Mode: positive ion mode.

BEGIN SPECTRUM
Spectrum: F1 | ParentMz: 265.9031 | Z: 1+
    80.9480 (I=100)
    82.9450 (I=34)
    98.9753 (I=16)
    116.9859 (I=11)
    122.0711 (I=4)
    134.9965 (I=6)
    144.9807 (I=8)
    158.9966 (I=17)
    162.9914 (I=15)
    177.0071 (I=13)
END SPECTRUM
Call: Likely inorganic or metal-containing ion. tR 0.2 min.

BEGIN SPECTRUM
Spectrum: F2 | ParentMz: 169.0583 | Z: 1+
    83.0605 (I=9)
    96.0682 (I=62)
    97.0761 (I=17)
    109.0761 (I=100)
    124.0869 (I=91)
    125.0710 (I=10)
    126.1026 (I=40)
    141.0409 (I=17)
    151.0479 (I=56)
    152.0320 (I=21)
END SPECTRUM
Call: Composition C5H10N2NaO3+; not identified further. tR 0.3 min.

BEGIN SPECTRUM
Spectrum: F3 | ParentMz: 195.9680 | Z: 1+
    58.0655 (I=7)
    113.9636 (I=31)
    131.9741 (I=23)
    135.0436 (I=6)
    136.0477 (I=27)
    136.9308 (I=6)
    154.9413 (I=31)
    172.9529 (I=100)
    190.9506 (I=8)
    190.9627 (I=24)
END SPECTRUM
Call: Likely inorganic or metal-containing ion. tR 1.3 min.

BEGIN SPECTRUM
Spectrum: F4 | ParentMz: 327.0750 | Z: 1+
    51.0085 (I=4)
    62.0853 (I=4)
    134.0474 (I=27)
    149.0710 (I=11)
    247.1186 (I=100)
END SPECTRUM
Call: Tentative composition C12H15N4O5S+. tR 1.4 min.
Assigned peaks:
247.1186 C12H15N4O2+ (loss of SO3)
149.0710 C8H9N2O+
134.0474 C7H6N2O+•

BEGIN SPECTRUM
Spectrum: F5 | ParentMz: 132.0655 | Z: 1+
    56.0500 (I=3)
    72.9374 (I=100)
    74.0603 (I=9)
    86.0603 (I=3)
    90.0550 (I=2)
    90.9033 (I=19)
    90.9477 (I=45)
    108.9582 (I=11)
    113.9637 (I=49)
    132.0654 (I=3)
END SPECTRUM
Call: Tentative composition C5H10NO3+. May be an in-source fragment. Some main peaks are unassigned, so the spectrum may be mixed. tR 1.8 min.

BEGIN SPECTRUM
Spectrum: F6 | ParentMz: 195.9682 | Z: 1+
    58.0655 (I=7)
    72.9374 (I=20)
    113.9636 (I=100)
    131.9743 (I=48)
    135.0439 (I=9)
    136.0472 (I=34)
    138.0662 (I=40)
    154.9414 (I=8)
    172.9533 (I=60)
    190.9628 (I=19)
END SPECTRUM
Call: Likely inorganic or metal-containing ion. tR 2.0 min.

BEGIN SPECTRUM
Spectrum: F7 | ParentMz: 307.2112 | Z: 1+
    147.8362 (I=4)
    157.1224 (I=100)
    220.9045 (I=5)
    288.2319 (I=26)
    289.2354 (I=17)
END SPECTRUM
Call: Likely 2-[2-[2-(2-hydroxyethoxy)ethoxy]ethoxy]ethyl heptanoate, CCCCCCC(=O)OCCOCCOCCOCCO (C15H30O6, [M+H]+). tR 4.7 min.
Assigned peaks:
157.1224 C9H17O2+ (piece *CCOC(=O)CCCCCC)
Possible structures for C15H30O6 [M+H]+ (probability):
0.73 2-[2-[2-(2-hydroxyethoxy)ethoxy]ethoxy]ethyl heptanoate, CCCCCCC(=O)OCCOCCOCCOCCO
0.27 other

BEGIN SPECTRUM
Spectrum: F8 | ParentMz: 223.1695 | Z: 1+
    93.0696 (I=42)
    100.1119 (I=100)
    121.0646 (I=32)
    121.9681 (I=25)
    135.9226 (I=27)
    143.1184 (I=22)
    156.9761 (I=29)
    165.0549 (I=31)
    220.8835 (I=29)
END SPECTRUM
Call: No formula scored well. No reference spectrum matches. tR 4.8 min.

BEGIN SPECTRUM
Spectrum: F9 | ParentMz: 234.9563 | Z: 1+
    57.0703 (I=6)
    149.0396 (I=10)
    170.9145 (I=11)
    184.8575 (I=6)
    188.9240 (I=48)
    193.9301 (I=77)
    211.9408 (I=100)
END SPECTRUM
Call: Likely inorganic or metal-containing ion. tR 5.5 min.

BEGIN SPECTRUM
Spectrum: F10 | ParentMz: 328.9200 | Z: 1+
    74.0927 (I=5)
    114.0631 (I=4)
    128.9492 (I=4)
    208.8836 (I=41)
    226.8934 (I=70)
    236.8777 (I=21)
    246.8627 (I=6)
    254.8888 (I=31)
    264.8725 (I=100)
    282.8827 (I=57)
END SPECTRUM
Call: Likely inorganic or metal-containing ion. tR 5.9 min.

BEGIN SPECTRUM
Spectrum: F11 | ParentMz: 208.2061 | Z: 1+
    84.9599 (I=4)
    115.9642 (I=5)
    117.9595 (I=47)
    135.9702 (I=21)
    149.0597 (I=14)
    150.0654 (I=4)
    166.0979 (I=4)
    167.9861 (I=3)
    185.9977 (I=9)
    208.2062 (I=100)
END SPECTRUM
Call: No formula scored well. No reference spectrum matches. tR 8.6 min.

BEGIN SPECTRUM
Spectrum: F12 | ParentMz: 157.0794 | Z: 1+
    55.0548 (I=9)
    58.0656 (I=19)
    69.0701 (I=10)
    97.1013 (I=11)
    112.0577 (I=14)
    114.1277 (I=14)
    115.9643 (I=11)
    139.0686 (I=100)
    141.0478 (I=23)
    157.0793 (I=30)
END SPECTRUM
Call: Precursor loses H2O to 139.0686, CH3NO to 112.0577. No formula scored well. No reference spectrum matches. tR 11.8 min.

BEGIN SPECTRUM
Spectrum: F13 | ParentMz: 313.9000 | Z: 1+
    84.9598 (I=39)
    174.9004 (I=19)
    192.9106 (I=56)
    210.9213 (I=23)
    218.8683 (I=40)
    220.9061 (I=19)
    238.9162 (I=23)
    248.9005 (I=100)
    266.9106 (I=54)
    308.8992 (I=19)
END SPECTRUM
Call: Likely inorganic or metal-containing ion. tR 12.1 min.

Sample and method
Source: Rattus norvegicus
Mass spectrometer: Q Exactive
Preparation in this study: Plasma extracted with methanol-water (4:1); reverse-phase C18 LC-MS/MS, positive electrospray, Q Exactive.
Strain: Sprague-Dawley
Treatment: control diet
Extract: methanol-water (4:1)
Light cycle: normal light-dark
Latitude and longitude as deposited: 40.10 N, 102.50 W
Time: day 60
Material: blood plasma
Method: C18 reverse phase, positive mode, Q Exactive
Data set: ONR Primary - Rat - plasma
Tags: GNPS, ONR, sleep, metabolomics
